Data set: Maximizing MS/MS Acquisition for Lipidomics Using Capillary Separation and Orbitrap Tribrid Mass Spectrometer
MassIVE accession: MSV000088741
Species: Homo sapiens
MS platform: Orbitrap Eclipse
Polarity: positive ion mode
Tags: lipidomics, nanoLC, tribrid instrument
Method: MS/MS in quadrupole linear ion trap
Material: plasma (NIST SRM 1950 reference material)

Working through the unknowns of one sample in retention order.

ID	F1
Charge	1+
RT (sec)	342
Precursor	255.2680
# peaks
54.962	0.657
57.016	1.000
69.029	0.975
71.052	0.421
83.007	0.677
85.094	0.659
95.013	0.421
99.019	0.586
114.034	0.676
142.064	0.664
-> No confident formula. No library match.

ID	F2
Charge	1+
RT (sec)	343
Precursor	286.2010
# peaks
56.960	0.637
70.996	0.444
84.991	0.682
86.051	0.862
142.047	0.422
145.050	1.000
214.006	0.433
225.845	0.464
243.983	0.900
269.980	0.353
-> Ion formula probably C15H28NO4+. Much of the strong signal is not assigned to this ion.

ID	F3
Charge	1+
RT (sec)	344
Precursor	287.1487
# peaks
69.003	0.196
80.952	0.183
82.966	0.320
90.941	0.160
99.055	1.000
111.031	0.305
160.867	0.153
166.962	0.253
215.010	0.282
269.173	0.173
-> No confident formula. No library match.

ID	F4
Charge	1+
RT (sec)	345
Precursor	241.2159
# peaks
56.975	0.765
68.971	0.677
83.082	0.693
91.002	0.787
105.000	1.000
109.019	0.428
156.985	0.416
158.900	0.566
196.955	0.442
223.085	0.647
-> No confident formula. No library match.

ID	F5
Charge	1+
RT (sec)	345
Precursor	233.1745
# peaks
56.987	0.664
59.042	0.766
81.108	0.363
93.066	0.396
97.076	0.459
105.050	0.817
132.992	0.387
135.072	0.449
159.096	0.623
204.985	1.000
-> No confident formula. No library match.

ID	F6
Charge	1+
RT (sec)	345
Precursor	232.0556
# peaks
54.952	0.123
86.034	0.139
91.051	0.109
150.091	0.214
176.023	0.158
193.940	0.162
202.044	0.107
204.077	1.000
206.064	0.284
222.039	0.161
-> Mass differences fit CH2O to 202.044. No confident formula. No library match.

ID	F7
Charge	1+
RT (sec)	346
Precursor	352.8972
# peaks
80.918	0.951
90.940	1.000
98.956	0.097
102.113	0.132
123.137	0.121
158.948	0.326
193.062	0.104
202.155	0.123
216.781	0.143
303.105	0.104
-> Reads as inorganic or metal-containing ion. A better scan would help confirm this. (p = 0.78)

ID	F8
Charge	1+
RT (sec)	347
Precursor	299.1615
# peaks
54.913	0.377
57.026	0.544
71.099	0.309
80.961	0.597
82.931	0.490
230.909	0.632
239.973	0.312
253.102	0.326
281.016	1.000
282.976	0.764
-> No confident formula. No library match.

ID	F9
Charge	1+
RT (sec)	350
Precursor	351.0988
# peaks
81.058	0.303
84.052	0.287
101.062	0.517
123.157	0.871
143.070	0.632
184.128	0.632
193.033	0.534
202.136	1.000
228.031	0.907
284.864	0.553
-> No confident formula. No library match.

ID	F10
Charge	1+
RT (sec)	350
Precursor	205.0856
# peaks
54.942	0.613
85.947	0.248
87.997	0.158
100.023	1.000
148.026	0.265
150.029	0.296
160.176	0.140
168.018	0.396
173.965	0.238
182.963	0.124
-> No confident formula. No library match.

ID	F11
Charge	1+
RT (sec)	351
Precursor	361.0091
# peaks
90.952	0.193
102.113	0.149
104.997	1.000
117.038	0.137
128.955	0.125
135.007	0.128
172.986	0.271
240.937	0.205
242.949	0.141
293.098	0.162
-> Reads as inorganic or metal-containing ion. A better scan would help confirm this. (p = 0.77)

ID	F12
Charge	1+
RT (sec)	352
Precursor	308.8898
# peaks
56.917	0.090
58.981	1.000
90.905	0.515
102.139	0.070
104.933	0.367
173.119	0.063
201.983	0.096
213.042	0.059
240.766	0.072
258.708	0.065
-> Reads as inorganic or metal-containing ion. (p = 0.65)

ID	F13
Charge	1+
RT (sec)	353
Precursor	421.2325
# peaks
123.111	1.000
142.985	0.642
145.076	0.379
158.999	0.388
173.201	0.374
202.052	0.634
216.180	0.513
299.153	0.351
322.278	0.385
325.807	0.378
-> No confident formula. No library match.

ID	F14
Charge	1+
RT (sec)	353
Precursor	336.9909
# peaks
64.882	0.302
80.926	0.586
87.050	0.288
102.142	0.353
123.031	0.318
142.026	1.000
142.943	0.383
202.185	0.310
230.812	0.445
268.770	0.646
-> No confident formula. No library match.

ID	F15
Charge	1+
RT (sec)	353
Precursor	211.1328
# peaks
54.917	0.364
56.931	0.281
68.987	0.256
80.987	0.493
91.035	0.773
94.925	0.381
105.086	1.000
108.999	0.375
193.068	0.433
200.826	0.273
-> No confident formula. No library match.
